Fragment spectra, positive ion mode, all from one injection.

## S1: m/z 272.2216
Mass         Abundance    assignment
81.070       15           C6H9+
83.049       16           C5H7O+
93.070       13           C7H9+
95.086       13           C7H11+
99.044       18           C5H7O2+
105.070      11           C8H9+
107.086      12           C8H11+
109.102      14           C8H13+
111.081      15           C7H11O+
121.101      13
127.075      100          C7H11O2+
133.101      14
145.101      20           C11H13+
149.096      11           C10H13O+
153.092      12
169.086      12
173.133      17           C13H17+ loss of C2H13NO3
197.133      13
209.154      18           C13H21O2+ loss of C2H9NO
215.143      35
219.139      13
237.148      24
Result: C15H30NO3+; most likely C15H26O3 as [M+NH4]+. No structure assigned. Retention 190 s.

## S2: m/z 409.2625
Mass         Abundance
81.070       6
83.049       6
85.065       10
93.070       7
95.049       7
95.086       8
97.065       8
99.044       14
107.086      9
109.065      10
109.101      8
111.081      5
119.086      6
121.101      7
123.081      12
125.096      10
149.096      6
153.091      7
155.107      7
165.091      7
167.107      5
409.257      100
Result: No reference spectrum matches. Tentative formulas, best first: C20H41O6S+ (score 0.76, explains 100%). Top candidate: [M+H]+ of C20H40O6S. If C20H41O6S+: main product ions: 167.107 C10H15O2+, 165.091 C10H13O2+, 155.107 C9H15O2+, 153.091 C9H13O2+, 149.096 C10H13O+, 119.086 C9H11+, 111.081 C7H11O+, 109.101 C8H13+, 109.065 C7H9O+, 107.086 C8H11+, 99.044 C5H7O2+, 97.065 C6H9O+, 95.086 C7H11+, 95.049 C6H7O+, 93.070 C7H9+, 85.065 C5H9O+, 83.049 C5H7O+, 81.070 C6H9+. Retention 205 s.

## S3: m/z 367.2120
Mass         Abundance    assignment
59.050       23           C3H7O+
71.050       16           C4H7O+
93.070       17           C7H9+
95.049       10           C6H7O+
95.086       10           C7H11+
97.065       8            C6H9O+
99.044       71           C5H7O2+
101.060      10           C5H9O2+
107.086      11           C8H11+
109.065      27           C7H9O+
119.086      9            C9H11+
123.042      7
123.081      21
125.060      14           C7H9O2+
125.096      9
137.096      16           C9H13O+
147.081      8            C10H11O+
165.091      28           C10H13O2+
183.102      13           C10H15O3+
225.110      14
349.201      12           C20H29O5+ loss of H2O
367.211      100          C20H31O6+ (precursor)
Result: Ion formula C20H31O6+; adduct and structure open. A better scan would help confirm this. Retention 195 s.

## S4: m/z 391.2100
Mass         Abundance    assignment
57.070       8            C4H9+
59.050       2
71.086       11           C5H11+
83.049       2
85.065       2
95.050       2
99.044       3            C5H7O2+
107.086      4            C8H11+
109.065      3            C7H9O+
123.081      2
125.096      4
137.060      10           C8H9O2+
137.096      2
149.023      73           C8H5O3+
149.096      2
165.091      2
167.034      8            C8H7O4+
167.070      5            C9H11O3+
251.126      3            C12H20NaO4+
333.167      4            C17H26NaO5+ loss of C3H6O
373.199      9            C20H30NaO5+ loss of H2O
391.210      100          C20H32NaO6+ (precursor)
Result: Best ion formula, uncertain: C20H32NaO6+. Retention 191 s.

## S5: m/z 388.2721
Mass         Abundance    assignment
81.070       40           C6H9+
83.049       53           C5H7O+
85.065       36           C5H9O+
93.070       34           C7H9+
95.086       38           C7H11+
99.044       57           C5H7O2+
107.086      49           C8H11+
109.065      35           C7H9O+
111.080      48           C7H11O+
121.101      36
123.080      42
125.096      72
133.101      34
151.112      41           C10H15O+
155.107      40           C9H15O2+
163.112      48           C11H15O+
167.070      37           C9H11O3+
181.123      44           C11H17O2+
183.102      36           C10H15O3+
217.081      100
317.211      50           C20H29O3+ loss of H9NO3
335.221      97           C20H31O4+ loss of 2 H2O + NH3
Result: Best ion formula, uncertain: C20H38NO6+. Retention 205 s.

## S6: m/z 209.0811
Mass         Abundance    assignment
79.054       11           C6H7+
84.960       100
91.054       14           C7H7+
93.034       16           C6H5O+
93.070       27           C7H9+
95.086       20           C7H11+
99.044       13           C5H7O2+
102.970      25
106.041      31           C7H6O+•
107.086      20           C8H11+
121.065      46           C8H9O+ loss of C3H4O3
125.060      19           C7H9O2+ loss of C4H4O2
125.986      15
135.117      22
143.997      41
145.101      18
149.060      65           C9H9O2+ loss of C2H4O2
153.091      19           C9H13O2+ loss of C2O2
163.112      24
177.055      27           C10H9O3+ loss of CH4O
181.086      12           C10H13O3+ loss of CO
209.081      13           C11H13O4+ (precursor)
Result: Ion formula C11H13O4+; adduct and structure open. Retention 203 s.

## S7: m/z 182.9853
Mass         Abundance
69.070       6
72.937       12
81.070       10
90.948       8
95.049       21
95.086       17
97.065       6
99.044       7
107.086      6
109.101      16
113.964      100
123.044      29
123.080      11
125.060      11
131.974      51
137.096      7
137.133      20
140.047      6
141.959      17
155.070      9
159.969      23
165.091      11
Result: Reads as iron adduct ion (FeC5H7N2O2+). A better scan would help confirm this. Retention 189 s.

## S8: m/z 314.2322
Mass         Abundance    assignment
71.050       8            C4H7O+
81.070       9            C6H9+
95.086       16           C7H11+
107.049      94           C7H7O+
107.086      10           C8H11+
121.065      9            C8H9O+
121.101      14
123.080      8
125.060      23           C7H9O2+
127.112      14           C8H15O+
133.065      62           C9H9O+
135.117      8            C10H15+
153.091      14           C9H13O2+
155.107      8            C9H15O2+
163.112      14           C11H15O+
169.086      10           C9H13O3+
181.122      10           C11H17O2+
191.107      18
209.117      100
210.121      28
277.180      9
295.190      13
Result: Best ion formula, uncertain: C17H32NO4+. Retention 204 s.

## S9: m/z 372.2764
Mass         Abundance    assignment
93.070       14           C7H9+
95.049       13           C6H7O+
99.044       41           C5H7O2+
107.086      19           C8H11+
109.065      18           C7H9O+
123.080      12
125.096      16
127.075      23           C7H11O2+
133.101      17
135.081      38           C9H11O+
137.096      18           C9H13O+
143.107      13           C8H15O2+
145.101      14           C11H13+
147.117      47           C11H15+
153.092      15           C9H13O2+
163.112      14           C11H15O+
215.144      29
233.154      15
255.176      17           C18H23O+
273.185      78           C18H25O2+ loss of C2H13NO3
291.195      100          C18H27O3+ loss of C2H11NO2
309.205      14           C18H29O4+ loss of C2H9NO
Result: Best ion formula, uncertain: C20H38NO5+. A better scan would help confirm this. Retention 190 s.

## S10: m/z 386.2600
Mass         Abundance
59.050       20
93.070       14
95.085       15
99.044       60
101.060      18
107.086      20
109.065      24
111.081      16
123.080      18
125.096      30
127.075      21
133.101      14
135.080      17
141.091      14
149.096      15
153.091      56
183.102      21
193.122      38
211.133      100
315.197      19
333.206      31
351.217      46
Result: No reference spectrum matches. No confident formula. By mass alone: 149.096 C10H13O+, 141.091 C8H13O2+, 107.086 C8H11+, 95.085 C7H11+, 93.070 C7H9+, 59.050 C3H7O+. Retention 194 s.

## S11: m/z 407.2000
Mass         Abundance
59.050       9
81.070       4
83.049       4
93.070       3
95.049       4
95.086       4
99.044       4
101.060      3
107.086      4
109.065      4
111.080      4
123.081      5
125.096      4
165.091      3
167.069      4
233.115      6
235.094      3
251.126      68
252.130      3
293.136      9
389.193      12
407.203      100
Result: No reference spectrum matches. No confident formula. By mass alone: 109.065 C7H9O+, 107.086 C8H11+, 95.086 C7H11+, 93.070 C7H9+, 83.049 C5H7O+, 81.070 C6H9+, 59.050 C3H7O+. Retention 194 s.

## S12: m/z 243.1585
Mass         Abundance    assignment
71.049       52           C4H7O+
81.070       41           C6H9+
93.070       38           C7H9+
95.049       27           C6H7O+
95.086       38           C7H11+
99.044       100          C5H7O2+
99.080       31           C6H11O+
105.070      25           C8H9+
107.085      51           C8H11+
109.065      39           C7H9O+
109.101      29           C8H13+
121.101      28
123.080      30
123.117      24           C9H15+
133.101      86
135.081      27
139.112      38           C9H15O+
173.132      45
191.143      31
198.149      35
207.139      31           C13H19O2+ loss of 2 H2O
209.153      42
Result: C13H23O4+; most likely C13H22O4 as [M+H]+. No structure assigned. Retention 198 s.

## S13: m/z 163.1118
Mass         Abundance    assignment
55.018       13           C3H3O+
79.055       25           C6H7+ loss of C5H8O
80.945       13
81.070       15           C6H9+ loss of C5H6O
84.960       14
93.070       40           C7H9+ loss of C4H6O
95.086       13           C7H11+ loss of C4H4O
100.024      19
105.070      19           C8H9+ loss of C3H6O
107.049      13           C7H7O+ loss of C4H8
107.086      36           C8H11+ loss of C3H4O
116.966      35
117.070      26           C9H9+ loss of C2H6O
119.086      13           C9H11+ loss of C2H4O
121.065      19           C8H9O+ loss of C3H6
121.101      13
131.049      25
135.117      32           C10H15+ loss of CO
139.982      100
140.030      40
145.101      59           C11H13+ loss of H2O
163.112      93           C11H15O+ (precursor)
Result: Ion formula C11H15O+; adduct and structure open. Retention 201 s.

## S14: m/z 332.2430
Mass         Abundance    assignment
81.070       16           C6H9+
93.070       16           C7H9+
95.086       14           C7H11+
97.101       14           C7H13+
107.086      21           C8H11+
109.065      58           C7H9O+
111.080      25           C7H11O+
125.060      16           C7H9O2+
125.096      27
127.112      31           C8H15O+
137.060      15           C8H9O2+
155.107      33           C9H15O2+
167.071      16           C9H11O3+
175.112      27           C12H15O+
189.112      18           C9H17O4+
193.159      24
211.169      38           C13H23O2+
261.185      26           C17H25O2+ loss of H9NO3
269.190      14
279.195      100          C17H27O3+ loss of 2 H2O + NH3
297.206      26           C17H29O4+ loss of H2O + NH3
315.195      34
Result: C17H34NO5+; most likely C17H30O5 as [M+NH4]+. No structure assigned. Retention 196 s.

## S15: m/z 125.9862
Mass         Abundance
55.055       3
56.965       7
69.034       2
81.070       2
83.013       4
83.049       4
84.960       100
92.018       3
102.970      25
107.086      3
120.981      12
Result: Reads as calcium adduct ion (CaC3H4NO2+). Retention 194 s.

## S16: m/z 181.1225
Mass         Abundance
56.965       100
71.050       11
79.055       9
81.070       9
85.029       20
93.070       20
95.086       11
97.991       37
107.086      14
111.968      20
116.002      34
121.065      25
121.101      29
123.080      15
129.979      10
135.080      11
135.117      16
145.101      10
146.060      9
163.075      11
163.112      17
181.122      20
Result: Ion formula C11H17O2+; adduct and structure open. Retention 204 s.

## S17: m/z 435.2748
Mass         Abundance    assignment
81.070       4            C6H9+
83.049       3            C5H7O+
85.065       3            C5H9O+
93.070       4            C7H9+
95.049       3            C6H7O+
95.086       4            C7H11+
99.044       4            C5H7O2+
107.086      4            C8H11+
109.065      3            C7H9O+
109.101      2            C8H13+
111.081      3            C7H11O+
125.096      5
141.091      2            C8H13O2+
153.091      3            C9H13O2+
167.070      7            C9H11O3+
181.050      9            C9H9O4+
233.081      3            C13H13O4+
251.126      3
335.183      3
377.230      8
417.262      4            C25H37O5+ loss of H2O
435.275      100          C25H39O6+ (precursor)
Result: Best ion formula, uncertain: C25H39O6+. A better scan would help confirm this. Retention 198 s.

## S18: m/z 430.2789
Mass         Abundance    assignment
71.050       25           C4H7O+
93.070       28           C7H9+
95.049       23           C6H7O+
95.086       22           C7H11+
99.044       100          C5H7O2+
107.086      26           C8H11+
109.065      55           C7H9O+
123.081      34
125.060      22           C7H9O2+
125.096      29
127.075      40           C7H11O2+
135.081      20           C9H11O+
137.096      24           C9H13O+
149.096      20           C10H13O+
153.091      23           C9H13O2+
155.107      21           C9H15O2+
165.091      50           C10H13O2+
183.102      49           C10H15O3+
209.117      25           C12H17O3+
349.201      29           C20H29O5+ loss of C2H11NO2
367.214      27           C20H31O6+ loss of C2H9NO
377.232      34           C22H33O5+ loss of 2 H2O + NH3
Result: C22H40NO7+; most likely C22H36O7 as [M+NH4]+. No structure assigned. A better scan would help confirm this. Retention 197 s.

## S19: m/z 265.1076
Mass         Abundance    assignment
93.070       10           C7H9+
99.044       9            C5H7O2+
109.065      11           C7H9O+
121.065      10           C8H9O+
123.081      9
135.080      9            C9H11O+
151.076      11           C9H11O2+
157.065      10           C11H9O+
159.081      15           C11H11O+
161.060      12           C10H9O2+
161.096      11           C11H13O+
165.055      24           C9H9O3+
165.091      100          C10H13O2+
166.099      30           C10H14O2+•
176.083      32           C11H12O2+•
180.078      43           C10H12O3+•
189.091      10           C12H13O2+ loss of C2H4O3
191.107      10           C12H15O2+ loss of C2H2O3
193.086      15           C11H13O3+ loss of C3H4O2
194.094      19           C11H14O3+•
208.073      25           C11H12O4+•
247.132      13
Result: C14H17O5+; most likely C14H16O5 as [M+H]+. No structure assigned. Retention 189 s.

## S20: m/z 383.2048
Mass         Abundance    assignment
59.050       55           C3H7O+
80.024       13
95.049       8            C6H7O+
97.065       9            C6H9O+
99.044       10           C5H7O2+
107.086      8            C8H11+
111.080      7            C7H11O+
115.076      19           C6H11O2+
117.091      15           C6H13O2+
123.042      100          C5H8NaO2+
123.080      7
127.112      15           C8H15O+
167.069      16           C7H12NaO3+
225.110      8            C10H18NaO4+
263.107      8
290.211      18
291.101      8
351.124      15
352.129      12
365.195      8            C18H30NaO6+ loss of H2O
368.126      10
383.204      52           C18H32NaO7+ (precursor)
Result: C18H32NaO7+; most likely C18H32O7 as [M+Na]+. No structure assigned. Another ion of the same compound would help confirm this. Retention 195 s.

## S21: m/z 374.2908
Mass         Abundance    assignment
71.049       12           C4H7O+
85.065       14           C5H9O+
99.044       11           C5H7O2+
105.070      15           C8H9+
107.086      26           C8H11+
109.101      12           C8H13+
123.081      14
125.096      21
127.112      26           C8H15O+
151.112      9            C10H15O+
155.107      29           C9H15O2+
165.128      10           C11H17O+
169.122      12           C10H17O2+
175.148      26           C13H19+
189.127      16           C13H17O+
193.159      62           C13H21O+
211.169      95           C13H23O2+
275.200      26           C18H27O2+ loss of C2H13NO3
293.211      79           C18H29O3+ loss of C2H11NO2
311.221      100          C18H31O4+ loss of C2H9NO
312.224      9
374.291      20           C20H40NO5+ (precursor)
Result: Best ion formula, uncertain: C20H40NO5+. A better scan would help confirm this. Retention 201 s.

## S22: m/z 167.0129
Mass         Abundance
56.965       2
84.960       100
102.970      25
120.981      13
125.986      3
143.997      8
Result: Likely inorganic or metal-containing ion. Retention 203 s.

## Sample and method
Sample origin: Homo sapiens
Instrument: Q Exactive
Study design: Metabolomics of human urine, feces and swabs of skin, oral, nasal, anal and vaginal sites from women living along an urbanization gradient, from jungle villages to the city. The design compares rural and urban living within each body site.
Method: C18 positive ESI, Q Exactive
Material: arm skin
Clinical group: healthy
Extract: ethanol-water (9:1)
Title: Amerindians UrbanizationGradient
Tags: feces, urine, skin, urban
